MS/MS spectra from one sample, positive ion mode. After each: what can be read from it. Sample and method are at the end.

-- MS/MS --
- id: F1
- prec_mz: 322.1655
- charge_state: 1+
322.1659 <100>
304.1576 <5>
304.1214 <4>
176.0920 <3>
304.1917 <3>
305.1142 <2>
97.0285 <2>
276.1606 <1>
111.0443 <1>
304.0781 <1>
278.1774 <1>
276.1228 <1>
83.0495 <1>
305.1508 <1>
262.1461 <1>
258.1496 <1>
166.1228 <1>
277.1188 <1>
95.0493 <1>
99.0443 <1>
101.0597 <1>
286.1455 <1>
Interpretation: Tentative composition C17H24NO5+. This scan alone may not settle the call. RT = 41 s.
Fragment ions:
  83.0495 = C5H7O+
  95.0493 = C6H7O+
  97.0285 = C5H5O2+
  99.0443 = C5H7O2+
  101.0597 = C5H9O2+
  111.0443 = C6H7O2+
  166.1228 = C10H16NO+
  176.0920 = C7H14NO4+
  258.1496 = C16H20NO2+ loss of CH2O2 + H2O
  276.1228 = C15H18NO4+ loss of C2H6O
  276.1606 = C16H22NO3+ loss of CH2O2
  322.1659 = C17H24NO5+ precursor

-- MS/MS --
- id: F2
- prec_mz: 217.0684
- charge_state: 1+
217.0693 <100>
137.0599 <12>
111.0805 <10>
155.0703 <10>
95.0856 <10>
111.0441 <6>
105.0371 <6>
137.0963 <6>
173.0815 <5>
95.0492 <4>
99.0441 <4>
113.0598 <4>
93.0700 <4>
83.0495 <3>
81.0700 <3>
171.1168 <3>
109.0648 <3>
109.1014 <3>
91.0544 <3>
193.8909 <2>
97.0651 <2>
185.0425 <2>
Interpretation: Likely formula C7H14O6 ([M+Na]+, ion C7H14NaO6+). RT = 48 s.
Fragment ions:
  81.0700 = C6H9+
  83.0495 = C5H7O+
  91.0544 = C7H7+
  95.0492 = C6H7O+
  97.0651 = C6H9O+
  99.0441 = C5H7O2+
  109.0648 = C7H9O+
  111.0441 = C6H7O2+
  113.0598 = C6H9O2+
  185.0425 = C6H10NaO5+ loss of CH4O
  217.0693 = C7H14NaO6+ precursor

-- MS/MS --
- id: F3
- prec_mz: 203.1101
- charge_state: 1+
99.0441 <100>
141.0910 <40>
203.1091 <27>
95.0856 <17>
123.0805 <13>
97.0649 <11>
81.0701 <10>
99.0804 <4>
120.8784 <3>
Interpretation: Tentative composition C10H19O2S+. RT = 46 s.
Fragment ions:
  81.0701 = C6H9+
  95.0856 = C7H11+
  97.0649 = C6H9O+
  99.0441 = C5H7O2+
  99.0804 = C6H11O+
  123.0805 = C8H11O+ loss of C2H8OS
  141.0910 = C8H13O2+ loss of C2H6S
  203.1091 = C10H19O2S+ precursor

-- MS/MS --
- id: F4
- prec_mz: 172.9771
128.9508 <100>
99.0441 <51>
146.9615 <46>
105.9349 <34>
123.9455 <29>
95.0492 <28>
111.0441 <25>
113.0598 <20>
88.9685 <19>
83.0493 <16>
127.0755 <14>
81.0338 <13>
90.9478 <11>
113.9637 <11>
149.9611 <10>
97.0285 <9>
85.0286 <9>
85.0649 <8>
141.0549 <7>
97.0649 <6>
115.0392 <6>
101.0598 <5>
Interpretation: Likely iron adduct ion: FeC4H7NO3+. RT = 53 s

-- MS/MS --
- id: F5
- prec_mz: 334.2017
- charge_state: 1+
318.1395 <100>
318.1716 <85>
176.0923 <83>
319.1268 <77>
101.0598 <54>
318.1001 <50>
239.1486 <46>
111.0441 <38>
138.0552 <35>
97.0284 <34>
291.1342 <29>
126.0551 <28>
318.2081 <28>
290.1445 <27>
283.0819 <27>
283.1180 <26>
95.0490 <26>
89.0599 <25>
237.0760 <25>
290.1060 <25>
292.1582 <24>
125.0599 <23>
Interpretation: Tentative composition C19H28NO4+. This scan alone may not settle the call. RT = 45 s.
Fragment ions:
  95.0490 = C6H7O+
  97.0284 = C5H5O2+
  101.0598 = C5H9O2+
  111.0441 = C6H7O2+
  125.0599 = C7H9O2+
  126.0551 = C6H8NO2+
  138.0552 = C7H8NO2+
  176.0923 = C7H14NO4+

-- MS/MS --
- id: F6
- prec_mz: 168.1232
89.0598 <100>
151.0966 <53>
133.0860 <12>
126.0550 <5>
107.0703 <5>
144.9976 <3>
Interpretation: [M+NH4]+ of C6H14O4, probably Triethylene glycol, OCCOCCOCCO. Likely class: Organooxygen compounds. RT = 57 s.
Fragment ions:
  89.0598 = C4H9O2+ loss of C2H9NO2
  107.0703 = C4H11O3+ loss of C2H7NO
  133.0860 = C6H13O3+ loss of H2O + NH3
  151.0966 = C6H15O4+ loss of NH3
Chance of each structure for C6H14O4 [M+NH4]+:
  Triethylene glycol, OCCOCCOCCO 0.81
  none of these 0.19

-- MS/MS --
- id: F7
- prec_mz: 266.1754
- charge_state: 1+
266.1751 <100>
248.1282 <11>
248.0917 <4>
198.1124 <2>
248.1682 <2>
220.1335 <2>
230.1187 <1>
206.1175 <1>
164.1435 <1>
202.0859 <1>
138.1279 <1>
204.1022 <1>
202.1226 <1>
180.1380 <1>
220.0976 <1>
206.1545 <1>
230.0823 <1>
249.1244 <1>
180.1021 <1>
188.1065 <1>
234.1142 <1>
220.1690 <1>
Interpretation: Composition C15H24NO3+; not identified further. This scan alone may not settle the call. RT = 42 s

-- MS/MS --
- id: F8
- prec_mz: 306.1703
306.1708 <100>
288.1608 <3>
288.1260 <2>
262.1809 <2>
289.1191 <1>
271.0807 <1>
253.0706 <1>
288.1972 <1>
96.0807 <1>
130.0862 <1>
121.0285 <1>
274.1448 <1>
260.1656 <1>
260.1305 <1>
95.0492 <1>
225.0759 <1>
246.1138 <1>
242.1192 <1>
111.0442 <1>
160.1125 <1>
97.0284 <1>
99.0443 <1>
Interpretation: Composition C17H24NO4+; not identified further. RT = 46 s.
Fragment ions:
  95.0492 = C6H7O+
  96.0807 = C6H10N+
  97.0284 = C5H5O2+
  99.0443 = C5H7O2+
  111.0442 = C6H7O2+
  121.0285 = C7H5O2+
  130.0862 = C6H12NO2+
  160.1125 = C11H14N+
  262.1809 = C16H24NO2+ loss of CO2
  274.1448 = C16H20NO3+ loss of CH4O
  306.1708 = C17H24NO4+ precursor

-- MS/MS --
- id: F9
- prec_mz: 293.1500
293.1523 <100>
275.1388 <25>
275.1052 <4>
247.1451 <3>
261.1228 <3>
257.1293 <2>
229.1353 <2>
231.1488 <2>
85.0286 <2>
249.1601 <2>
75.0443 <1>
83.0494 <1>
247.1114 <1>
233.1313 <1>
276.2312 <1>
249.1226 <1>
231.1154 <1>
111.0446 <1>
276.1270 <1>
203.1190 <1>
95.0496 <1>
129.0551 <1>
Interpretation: Precursor loses H2O to 275.1388, CH4O to 261.1228, CH2O2 to 247.1451. Formula candidates: C15H21N2O4+ (57% of fragment height). If right, neutral C15H20N2O4, [M+H]+. Assuming C15H21N2O4+: assigned ions: 275.1388 C15H19N2O3+, 261.1228 C14H17N2O3+, 257.1293 C15H17N2O2+, 249.1601 C14H21N2O2+, 249.1226 C13H17N2O3+, 247.1451 C14H19N2O2+, 231.1488 C14H19N2O+, 85.0286 C4H5O2+, 83.0494 C5H7O+, 75.0443 C3H7O2+. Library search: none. RT = 45 s

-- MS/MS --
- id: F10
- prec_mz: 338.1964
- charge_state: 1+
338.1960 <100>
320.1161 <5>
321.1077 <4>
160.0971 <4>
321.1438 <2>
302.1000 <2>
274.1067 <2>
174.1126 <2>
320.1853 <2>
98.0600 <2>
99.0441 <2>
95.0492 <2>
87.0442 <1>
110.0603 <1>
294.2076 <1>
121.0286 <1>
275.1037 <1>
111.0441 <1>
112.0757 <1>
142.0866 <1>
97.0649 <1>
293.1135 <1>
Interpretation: Tentative composition C18H28NO5+. This scan alone may not settle the call. RT = 45 s.
Fragment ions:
  87.0442 = C4H7O2+
  95.0492 = C6H7O+
  97.0649 = C6H9O+
  98.0600 = C5H8NO+
  99.0441 = C5H7O2+
  110.0603 = C6H8NO+
  111.0441 = C6H7O2+
  112.0757 = C6H10NO+
  121.0286 = C7H5O2+
  142.0866 = C7H12NO2+
  160.0971 = C7H14NO3+
  174.1126 = C8H16NO3+
  320.1853 = C18H26NO4+ loss of H2O
  338.1960 = C18H28NO5+ precursor
Chance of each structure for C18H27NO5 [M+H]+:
  Propanidid, CCCOC(=O)Cc1ccc(OCC(=O)N(CC)CC)c(OC)c1 0.17
  none of these 0.83

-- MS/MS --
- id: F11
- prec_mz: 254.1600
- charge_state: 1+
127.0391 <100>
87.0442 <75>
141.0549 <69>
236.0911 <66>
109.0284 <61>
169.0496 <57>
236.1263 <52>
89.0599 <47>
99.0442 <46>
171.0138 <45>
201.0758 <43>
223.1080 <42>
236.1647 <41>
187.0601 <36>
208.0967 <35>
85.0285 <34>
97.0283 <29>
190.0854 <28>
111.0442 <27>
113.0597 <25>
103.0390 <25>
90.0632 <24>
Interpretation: Likely formula C10H20O6 ([M+NH4]+, ion C10H24NO6+). This scan alone may not settle the call. RT = 56 s.
Fragment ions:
  85.0285 = C4H5O2+
  87.0442 = C4H7O2+
  89.0599 = C4H9O2+
  97.0283 = C5H5O2+
  99.0442 = C5H7O2+
  103.0390 = C4H7O3+
  109.0284 = C6H5O2+
  111.0442 = C6H7O2+
  113.0597 = C6H9O2+
  127.0391 = C6H7O3+
  141.0549 = C7H9O3+

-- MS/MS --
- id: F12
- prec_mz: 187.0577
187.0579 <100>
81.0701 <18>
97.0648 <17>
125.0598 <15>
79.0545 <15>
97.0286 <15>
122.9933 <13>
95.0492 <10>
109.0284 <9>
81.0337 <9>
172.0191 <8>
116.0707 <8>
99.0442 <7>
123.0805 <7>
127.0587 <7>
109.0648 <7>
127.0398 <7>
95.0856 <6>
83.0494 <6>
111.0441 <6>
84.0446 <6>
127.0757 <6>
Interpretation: Likely formula C6H12O5 ([M+Na]+, ion C6H12NaO5+). RT = 53 s

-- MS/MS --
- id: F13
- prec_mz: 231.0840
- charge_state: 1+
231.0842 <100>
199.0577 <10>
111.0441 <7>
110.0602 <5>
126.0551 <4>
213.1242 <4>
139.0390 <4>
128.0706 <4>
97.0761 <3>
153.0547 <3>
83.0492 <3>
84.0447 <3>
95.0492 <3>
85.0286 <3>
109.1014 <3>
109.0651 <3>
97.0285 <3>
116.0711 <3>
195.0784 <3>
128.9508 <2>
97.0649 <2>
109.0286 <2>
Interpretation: Precursor loses CH4O to 199.0577. Small ions: 128.0706 C6H10NO2+, 126.0551 C6H8NO2+, 110.0602 C6H8NO+, 97.0761 C5H9N2+, 95.0492 C6H7O+, 84.0447 C4H6NO+. Commonly read as 84.0447 (glutamate or glutamine fragment), though other structures fit. No confident formula. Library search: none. RT = 54 s

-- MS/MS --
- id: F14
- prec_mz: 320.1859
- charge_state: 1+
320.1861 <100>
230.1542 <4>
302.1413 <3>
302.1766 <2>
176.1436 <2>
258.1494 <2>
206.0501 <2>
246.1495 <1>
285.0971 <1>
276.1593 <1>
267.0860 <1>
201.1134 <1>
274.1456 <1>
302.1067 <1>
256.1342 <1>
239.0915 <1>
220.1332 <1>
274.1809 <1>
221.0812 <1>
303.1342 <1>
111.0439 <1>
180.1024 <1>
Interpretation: Tentative composition C18H26NO4+. RT = 44 s.
Fragment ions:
  111.0439 = C6H7O2+
  176.1436 = C12H18N+
  180.1024 = C10H14NO2+
  220.1332 = C13H18NO2+
  221.0812 = C12H13O4+ loss of C6H13N
  230.1542 = C15H20NO+ loss of C3H6O3
  246.1495 = C15H20NO2+ loss of C3H6O2
  256.1342 = C16H18NO2+ loss of C2H8O2
  258.1494 = C16H20NO2+ loss of C2H6O2
  274.1809 = C17H24NO2+ loss of CH2O2
  276.1593 = C16H22NO3+ loss of C2H4O
  320.1861 = C18H26NO4+ precursor

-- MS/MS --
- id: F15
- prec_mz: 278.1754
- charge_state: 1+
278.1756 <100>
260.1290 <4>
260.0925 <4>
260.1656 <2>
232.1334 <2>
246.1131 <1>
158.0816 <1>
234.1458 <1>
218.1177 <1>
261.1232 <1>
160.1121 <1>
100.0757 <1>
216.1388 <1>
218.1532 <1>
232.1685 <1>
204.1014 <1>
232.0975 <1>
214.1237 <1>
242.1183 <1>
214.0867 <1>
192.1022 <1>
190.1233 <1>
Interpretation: Tentative composition C16H24NO3+. RT = 44 s

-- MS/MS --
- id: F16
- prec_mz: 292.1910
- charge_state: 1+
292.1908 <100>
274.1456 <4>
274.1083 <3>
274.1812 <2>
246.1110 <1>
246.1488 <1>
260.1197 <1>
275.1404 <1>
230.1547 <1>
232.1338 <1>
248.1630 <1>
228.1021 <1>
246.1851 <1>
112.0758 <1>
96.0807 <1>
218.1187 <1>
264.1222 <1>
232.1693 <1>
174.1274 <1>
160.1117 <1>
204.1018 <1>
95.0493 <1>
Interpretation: Tentative composition C17H26NO3+. This scan alone may not settle the call. RT = 43 s.
Fragment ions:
  95.0493 = C6H7O+
  96.0807 = C6H10N+
  112.0758 = C6H10NO+
  160.1117 = C11H14N+
  174.1274 = C12H16N+
  204.1018 = C12H14NO2+ loss of C5H12O
  230.1547 = C15H20NO+ loss of C2H6O2
  232.1338 = C14H18NO2+ loss of C3H8O
  232.1693 = C15H22NO+ loss of C2H4O2
  246.1488 = C15H20NO2+ loss of C2H6O
  246.1851 = C16H24NO+ loss of CH2O2
  274.1812 = C17H24NO2+ loss of H2O
  292.1908 = C17H26NO3+ precursor

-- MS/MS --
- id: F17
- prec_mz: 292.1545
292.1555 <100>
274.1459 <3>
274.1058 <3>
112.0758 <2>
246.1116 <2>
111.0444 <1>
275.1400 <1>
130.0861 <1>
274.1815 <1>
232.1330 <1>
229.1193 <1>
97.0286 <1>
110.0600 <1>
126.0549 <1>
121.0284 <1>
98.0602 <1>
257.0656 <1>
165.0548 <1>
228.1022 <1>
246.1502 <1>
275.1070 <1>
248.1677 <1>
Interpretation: Tentative composition C16H22NO4+. RT = 47 s.
Fragment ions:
  97.0286 = C5H5O2+
  98.0602 = C5H8NO+
  110.0600 = C6H8NO+
  111.0444 = C6H7O2+
  112.0758 = C6H10NO+
  121.0284 = C7H5O2+
  126.0549 = C6H8NO2+
  130.0861 = C6H12NO2+
  165.0548 = C9H9O3+
  228.1022 = C14H14NO2+ loss of C2H8O2
  232.1330 = C14H18NO2+ loss of C2H4O2
  246.1116 = C14H16NO3+ loss of C2H6O
  292.1555 = C16H22NO4+ precursor

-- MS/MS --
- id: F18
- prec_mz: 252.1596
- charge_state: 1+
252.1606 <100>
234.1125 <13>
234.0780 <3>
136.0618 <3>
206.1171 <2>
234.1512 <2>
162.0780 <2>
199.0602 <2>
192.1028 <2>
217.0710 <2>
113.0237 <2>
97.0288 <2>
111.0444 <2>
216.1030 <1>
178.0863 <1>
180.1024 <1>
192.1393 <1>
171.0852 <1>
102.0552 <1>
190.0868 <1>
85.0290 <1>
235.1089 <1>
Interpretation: Tentative composition C14H22NO3+. RT = 51 s

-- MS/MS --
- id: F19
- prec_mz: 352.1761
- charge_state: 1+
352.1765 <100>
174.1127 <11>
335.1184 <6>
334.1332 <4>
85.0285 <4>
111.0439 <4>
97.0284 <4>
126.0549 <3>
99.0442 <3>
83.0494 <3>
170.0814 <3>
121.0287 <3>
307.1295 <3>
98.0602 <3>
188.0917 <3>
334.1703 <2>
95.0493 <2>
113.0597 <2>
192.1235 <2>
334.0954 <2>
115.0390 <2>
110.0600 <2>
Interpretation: Tentative composition C18H26NO6+. This scan alone may not settle the call. RT = 49 s.
Fragment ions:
  83.0494 = C5H7O+
  85.0285 = C4H5O2+
  95.0493 = C6H7O+
  97.0284 = C5H5O2+
  98.0602 = C5H8NO+
  99.0442 = C5H7O2+
  110.0600 = C6H8NO+
  111.0439 = C6H7O2+
  113.0597 = C6H9O2+
  115.0390 = C5H7O3+
  121.0287 = C7H5O2+
  126.0549 = C6H8NO2+
  170.0814 = C8H12NO3+
  174.1127 = C8H16NO3+
  188.0917 = C8H14NO4+
  192.1235 = C8H18NO4+
  352.1765 = C18H26NO6+ precursor

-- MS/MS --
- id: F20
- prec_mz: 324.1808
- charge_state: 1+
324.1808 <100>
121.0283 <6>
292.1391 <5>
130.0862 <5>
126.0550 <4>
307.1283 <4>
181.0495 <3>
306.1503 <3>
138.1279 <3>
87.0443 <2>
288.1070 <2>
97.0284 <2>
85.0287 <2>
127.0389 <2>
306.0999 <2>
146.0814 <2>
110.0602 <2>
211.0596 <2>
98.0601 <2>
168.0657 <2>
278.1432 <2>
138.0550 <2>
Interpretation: Tentative composition C17H26NO5+. This scan alone may not settle the call. RT = 47 s.
Fragment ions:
  85.0287 = C4H5O2+
  87.0443 = C4H7O2+
  97.0284 = C5H5O2+
  121.0283 = C7H5O2+
  127.0389 = C6H7O3+
  168.0657 = C8H10NO3+
  181.0495 = C9H9O4+
  211.0596 = C10H11O5+
  324.1808 = C17H26NO5+ precursor

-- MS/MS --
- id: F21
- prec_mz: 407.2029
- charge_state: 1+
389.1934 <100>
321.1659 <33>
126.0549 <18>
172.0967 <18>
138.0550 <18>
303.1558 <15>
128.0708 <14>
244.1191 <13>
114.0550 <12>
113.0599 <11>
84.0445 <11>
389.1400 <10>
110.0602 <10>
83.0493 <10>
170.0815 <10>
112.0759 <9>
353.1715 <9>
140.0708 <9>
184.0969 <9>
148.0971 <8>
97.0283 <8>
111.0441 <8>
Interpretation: Precursor loses H2O to 389.1934. Small ions: 172.0967 C8H14NO3+, 170.0815 C8H12NO3+, 148.0971 C6H14NO3+, 140.0708 C7H10NO2+, 138.0550 C7H8NO2+, 128.0708 C6H10NO2+, 126.0549 C6H8NO2+, 114.0550 C5H8NO2+, 113.0599 C6H9O2+, 112.0759 C6H10NO+, 111.0441 C6H7O2+, 110.0602 C6H8NO+, 97.0283 C5H5O2+, 84.0445 C4H6NO+, 83.0493 C5H7O+. No confident formula. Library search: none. RT = 55 s

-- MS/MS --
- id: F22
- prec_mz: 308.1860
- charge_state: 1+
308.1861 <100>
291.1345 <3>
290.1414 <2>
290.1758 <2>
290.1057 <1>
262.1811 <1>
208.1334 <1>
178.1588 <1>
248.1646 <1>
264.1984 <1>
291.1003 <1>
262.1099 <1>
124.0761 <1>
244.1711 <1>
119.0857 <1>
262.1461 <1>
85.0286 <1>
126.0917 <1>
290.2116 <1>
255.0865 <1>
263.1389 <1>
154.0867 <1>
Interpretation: Tentative composition C17H26NO4+. This scan alone may not settle the call. RT = 44 s

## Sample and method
Source given for the study: environmental samples
Instrument: Q Exactive
Study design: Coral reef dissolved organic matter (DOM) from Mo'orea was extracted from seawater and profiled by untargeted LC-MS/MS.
Setting: coral reef, Mo'orea
Method: Q Exactive LC-MS/MS, PPL extract
Material: seawater DOM (PPL extract)
Project: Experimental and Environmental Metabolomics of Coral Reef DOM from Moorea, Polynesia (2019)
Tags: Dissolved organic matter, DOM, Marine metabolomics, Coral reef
